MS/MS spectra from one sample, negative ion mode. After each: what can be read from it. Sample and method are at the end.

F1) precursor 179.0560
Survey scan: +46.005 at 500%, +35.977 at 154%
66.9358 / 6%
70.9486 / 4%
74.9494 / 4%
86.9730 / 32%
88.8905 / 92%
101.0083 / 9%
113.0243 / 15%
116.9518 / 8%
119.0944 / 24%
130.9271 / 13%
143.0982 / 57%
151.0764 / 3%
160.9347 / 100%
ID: Tentative composition C6H11O6-. Much of the strong signal is not assigned to this ion. Retention 12.2 min. Energy setting: 35.

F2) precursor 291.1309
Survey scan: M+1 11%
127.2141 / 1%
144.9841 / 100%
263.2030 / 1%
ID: Ion formula C10H19N4O6-; adduct and structure open. This scan alone may not settle the call. Much of the strong signal is not assigned to this ion. Retention 11.8 min. Energy setting: 35.

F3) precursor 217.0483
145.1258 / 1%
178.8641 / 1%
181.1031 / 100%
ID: Tentative composition C6H14ClO6-. This ion alone may not settle the call. Much of the strong signal is not assigned to this ion. The spectrum may be mixed. Retention 12.2 min. Energy setting: 35.

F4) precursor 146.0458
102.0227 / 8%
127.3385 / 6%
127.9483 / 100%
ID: Tentative composition C5H8NO4-. This scan alone may not settle the call. Much of the strong signal is not assigned to this ion. Retention 12.0 min. Energy setting: 35.

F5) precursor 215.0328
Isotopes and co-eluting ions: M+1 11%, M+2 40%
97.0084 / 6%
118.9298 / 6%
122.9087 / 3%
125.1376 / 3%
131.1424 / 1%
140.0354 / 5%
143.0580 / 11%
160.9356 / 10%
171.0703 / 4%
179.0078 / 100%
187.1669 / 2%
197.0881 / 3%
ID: Tentative composition C5H12O7P-. This scan alone may not settle the call. Retention 12.1 min. Energy setting: 35.

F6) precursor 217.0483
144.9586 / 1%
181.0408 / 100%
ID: Tentative composition C6H14ClO6-. This ion alone may not settle the call. Much of the strong signal is not assigned to this ion. The spectrum may be mixed. Retention 12.2 min. Energy setting: 35.

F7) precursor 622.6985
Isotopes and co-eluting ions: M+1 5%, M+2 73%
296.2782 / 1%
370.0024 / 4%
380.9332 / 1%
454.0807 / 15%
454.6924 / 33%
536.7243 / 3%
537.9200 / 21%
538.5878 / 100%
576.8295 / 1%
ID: Likely inorganic or metal-containing ion. Retention 11.6 min. Energy setting: 35.

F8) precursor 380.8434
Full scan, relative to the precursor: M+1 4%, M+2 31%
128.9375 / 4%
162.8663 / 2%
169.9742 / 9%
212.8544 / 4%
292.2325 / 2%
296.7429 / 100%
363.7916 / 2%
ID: Likely inorganic or metal-containing ion. Retention 11.6 min. Energy setting: 35.

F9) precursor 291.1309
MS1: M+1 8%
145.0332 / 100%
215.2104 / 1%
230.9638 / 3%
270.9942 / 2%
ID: Ion formula C10H19N4O6-; adduct and structure open. This scan alone may not settle the call. Much of the strong signal is not assigned to this ion. Retention 11.8 min. Energy setting: 35.

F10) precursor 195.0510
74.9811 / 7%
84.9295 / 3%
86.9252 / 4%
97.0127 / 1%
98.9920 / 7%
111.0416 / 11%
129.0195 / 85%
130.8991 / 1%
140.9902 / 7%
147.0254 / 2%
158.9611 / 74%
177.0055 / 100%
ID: Ion formula C6H11O7-; adduct and structure open. Much of the strong signal is not assigned to this ion. The spectrum may be mixed. Retention 12.0 min. Energy setting: 35.

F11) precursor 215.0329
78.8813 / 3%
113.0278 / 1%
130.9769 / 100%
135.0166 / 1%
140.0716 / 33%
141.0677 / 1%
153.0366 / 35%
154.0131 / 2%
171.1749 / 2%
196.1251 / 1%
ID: Tentative composition C5H12O7P-. This scan alone may not settle the call. Much of the strong signal is not assigned to this ion. Retention 11.7 min. Energy setting: 35.

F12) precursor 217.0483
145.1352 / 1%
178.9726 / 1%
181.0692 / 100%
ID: Tentative composition C6H14ClO6-. This ion alone may not settle the call. Much of the strong signal is not assigned to this ion. The spectrum may be mixed. Retention 12.2 min. Energy setting: 35.

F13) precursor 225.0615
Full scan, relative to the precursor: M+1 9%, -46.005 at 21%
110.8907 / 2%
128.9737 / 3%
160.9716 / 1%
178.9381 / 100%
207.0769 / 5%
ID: Tentative composition C7H13O8-. This scan alone may not settle the call. Much of the strong signal is not assigned to this ion. Retention 12.1 min. Energy setting: 35.

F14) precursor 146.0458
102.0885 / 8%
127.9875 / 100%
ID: Tentative composition C5H8NO4-. This scan alone may not settle the call. Much of the strong signal is not assigned to this ion. Retention 12.1 min. Energy setting: 35.

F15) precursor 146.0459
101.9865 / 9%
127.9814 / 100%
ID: Tentative composition C5H8NO4-. This scan alone may not settle the call. Much of the strong signal is not assigned to this ion. Retention 12.0 min. Energy setting: 35.

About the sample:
Listed for the study as a whole: Petroselinum crispum, blank sample
Mass spectrometer: LTQ-FT (Thermo Fisher Scientific)
Run details: tissue: shoot; cultivar: Paramount; organism: Petroselinum crispum; treatment: greenhouse grown
Title: LC-MS analysis of parsley
Repository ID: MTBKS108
